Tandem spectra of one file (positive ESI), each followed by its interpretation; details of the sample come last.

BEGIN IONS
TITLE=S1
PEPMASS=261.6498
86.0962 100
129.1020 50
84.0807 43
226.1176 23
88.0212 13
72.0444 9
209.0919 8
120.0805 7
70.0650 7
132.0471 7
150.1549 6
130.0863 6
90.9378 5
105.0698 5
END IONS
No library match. Formula: undetermined. Retention 3.5 min.

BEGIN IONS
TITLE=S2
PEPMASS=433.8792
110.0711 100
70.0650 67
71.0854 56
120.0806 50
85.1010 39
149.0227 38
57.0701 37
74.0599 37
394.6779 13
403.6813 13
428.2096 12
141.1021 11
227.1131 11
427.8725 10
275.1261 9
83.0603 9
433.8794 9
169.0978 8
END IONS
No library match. Formula: undetermined. By mass alone: 149.0227 C8H5O3+, 141.1021 C7H13N2O+, 120.0806 C8H10N+, 110.0711 C5H8N3+, 85.1010 C6H13+, 83.0603 C4H7N2+, 74.0599 C3H8NO+, 71.0854 C5H11+, 70.0650 C4H8N+, 57.0701 C4H9+. Possible markers: 149.0227 (phthalate), 120.0806 (phenylalanine immonium), 110.0711 (histidine immonium). Retention 3.6 min.

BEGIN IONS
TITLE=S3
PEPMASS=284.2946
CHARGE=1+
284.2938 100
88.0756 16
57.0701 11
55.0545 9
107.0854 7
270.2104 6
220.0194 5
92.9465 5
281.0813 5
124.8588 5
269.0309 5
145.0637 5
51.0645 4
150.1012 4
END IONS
Ion C18H38NO+, likely [M+H]+ of C18H37NO; structure open. Retention 5.1 min.

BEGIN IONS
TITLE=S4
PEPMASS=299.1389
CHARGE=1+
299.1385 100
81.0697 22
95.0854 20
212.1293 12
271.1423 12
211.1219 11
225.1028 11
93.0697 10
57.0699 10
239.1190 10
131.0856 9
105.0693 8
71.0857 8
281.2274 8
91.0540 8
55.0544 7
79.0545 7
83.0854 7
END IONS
Best ion formula, uncertain: C17H19N2O3+. Estimated probability 0.87. Retention 5.2 min.
Fragment ions: 55.0544 C4H7+ | 57.0699 C4H9+ | 71.0857 C5H11+ | 79.0545 C6H7+ | 81.0697 C6H9+ | 83.0854 C6H11+ | 91.0540 C7H7+ | 93.0697 C7H9+ | 95.0854 C7H11+ | 105.0693 C8H9+ | 131.0856 C10H11+ | 211.1219 C14H15N2+ (C3H4O3 lost) | 225.1028 C14H13N2O+ (C3H6O2 lost) | 299.1385 precursor

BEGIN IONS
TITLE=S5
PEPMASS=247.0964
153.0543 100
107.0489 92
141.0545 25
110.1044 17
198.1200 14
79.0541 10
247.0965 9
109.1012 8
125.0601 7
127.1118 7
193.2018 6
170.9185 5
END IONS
Tentatively 2-[(2-hydroxyphenyl)methyl]-5-methoxybenzene-1,3-diol, COc1cc(O)c(Cc2ccccc2O)c(O)c1 (C14H14O4, [M+H]+). Estimated probability 0.58. Retention 5.3 min.
Fragment ions: 79.0541 C6H7+ | 107.0489 C7H7O+ | 125.0601 C7H9O2+ | 141.0545 C7H9O3+ | 153.0543 C8H9O3+ (C6H6O lost) | 247.0965 precursor
Possible structures for C14H14O4 [M+H]+ (probability): 2-[(2-hydroxyphenyl)methyl]-5-methoxybenzene-1,3-diol, COc1cc(O)c(Cc2ccccc2O)c(O)c1 58% | 4-[(2-hydroxyphenyl)methyl]-5-methoxybenzene-1,3-diol, COc1cc(O)cc(O)c1Cc1ccccc1O 14% | not listed 28%

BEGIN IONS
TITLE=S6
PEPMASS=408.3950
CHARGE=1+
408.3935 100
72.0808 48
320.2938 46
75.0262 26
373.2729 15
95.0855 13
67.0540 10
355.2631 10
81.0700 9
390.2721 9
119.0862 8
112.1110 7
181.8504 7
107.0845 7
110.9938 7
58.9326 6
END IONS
Ion C25H50N3O+, likely [M+H]+ of C25H49N3O; structure open. Estimated probability 0.86. Retention 6.1 min.
Fragment ions: 67.0540 C5H7+ | 72.0808 C4H10N+ | 81.0700 C6H9+ | 95.0855 C7H11+ | 107.0845 C8H11+ | 112.1110 C7H14N+ | 119.0862 C9H11+ | 320.2938 C21H38NO+ (C4H12N2 lost) | 408.3935 precursor

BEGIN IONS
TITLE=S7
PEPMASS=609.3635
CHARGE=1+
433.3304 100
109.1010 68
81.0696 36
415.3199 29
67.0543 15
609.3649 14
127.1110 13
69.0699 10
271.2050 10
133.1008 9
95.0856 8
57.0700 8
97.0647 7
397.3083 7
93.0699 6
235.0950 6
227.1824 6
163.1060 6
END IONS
Best ion formula, uncertain: C33H53O10+. This spectrum alone may not be enough to confirm it. Estimated probability 0.74. Retention 6.2 min.
Fragment ions: 57.0700 C4H9+ | 67.0543 C5H7+ | 69.0699 C5H9+ | 81.0696 C6H9+ | 93.0699 C7H9+ | 95.0856 C7H11+ | 97.0647 C6H9O+ | 109.1010 C8H13+ | 127.1110 C8H15O+ | 133.1008 C10H13+ | 271.2050 C19H27O+ | 397.3083 C27H41O2+ | 415.3199 C27H43O3+ | 433.3304 C27H45O4+ | 609.3649 precursor

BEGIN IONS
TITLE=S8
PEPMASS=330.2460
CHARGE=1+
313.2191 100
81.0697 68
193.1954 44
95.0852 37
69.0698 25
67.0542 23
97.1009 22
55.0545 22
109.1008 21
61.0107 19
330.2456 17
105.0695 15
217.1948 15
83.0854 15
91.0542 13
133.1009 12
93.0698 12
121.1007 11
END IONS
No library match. Formula: undetermined. Mass differences fit NH3 to 313.2191. By mass alone: 121.1007 C9H13+, 109.1008 C8H13+, 105.0695 C8H9+, 97.1009 C7H13+, 95.0852 C7H11+, 93.0698 C7H9+, 91.0542 C7H7+, 83.0854 C6H11+, 81.0697 C6H9+, 69.0698 C5H9+, 67.0542 C5H7+, 55.0545 C4H7+. Retention 6.6 min.

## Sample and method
Organism or sample type: Mus musculus
Instrument: Q Exactive
Project: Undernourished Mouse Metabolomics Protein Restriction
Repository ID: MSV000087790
